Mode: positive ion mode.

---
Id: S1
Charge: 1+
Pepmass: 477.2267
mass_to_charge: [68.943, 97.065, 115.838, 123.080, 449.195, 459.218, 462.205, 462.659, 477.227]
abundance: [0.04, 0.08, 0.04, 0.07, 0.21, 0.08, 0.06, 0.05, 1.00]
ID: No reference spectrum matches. Candidate ion formulas, none certain: C29H33O6+ (70% of fragment height); C21H37N2O8S+ (70% of fragment height). Assuming C29H33O6+: fragment formulas: 459.218 C29H31O5+, 449.195 C27H29O6+, 97.065 C6H9O+. Neutral losses: H2O to 459.218, C2H4 to 449.195. Observed at 6.7 min.

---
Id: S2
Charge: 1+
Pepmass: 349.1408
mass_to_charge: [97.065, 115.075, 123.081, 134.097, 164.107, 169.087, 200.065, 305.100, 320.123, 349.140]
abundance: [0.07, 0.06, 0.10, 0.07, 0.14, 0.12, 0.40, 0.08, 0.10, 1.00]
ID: Ion formula C20H22NaO4+; adduct and structure open. Another ion of the same compound would help confirm this. Observed at 6.7 min.

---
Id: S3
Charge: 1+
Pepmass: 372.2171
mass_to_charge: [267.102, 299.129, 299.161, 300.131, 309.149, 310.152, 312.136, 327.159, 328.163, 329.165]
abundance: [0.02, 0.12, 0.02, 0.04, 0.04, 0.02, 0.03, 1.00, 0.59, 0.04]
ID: Ion formula probably C22H30NO4+. Observed at 6.7 min.
Peak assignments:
- 327.159 = C20H23O4+ (loss of C2H7N)
- 309.149 = C20H21O3+ (loss of C2H9NO)
- 299.129 = C18H19O4+ (loss of C4H11N)

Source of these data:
Organism or sample type: Homo sapiens
MS platform: Q Exactive
Treatment: peroxymonosulfate bleaching
Method: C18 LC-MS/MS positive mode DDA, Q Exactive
Material: tooth crown (enamel and dentin)
Project: phase 3 300 human teeth samples
Accession: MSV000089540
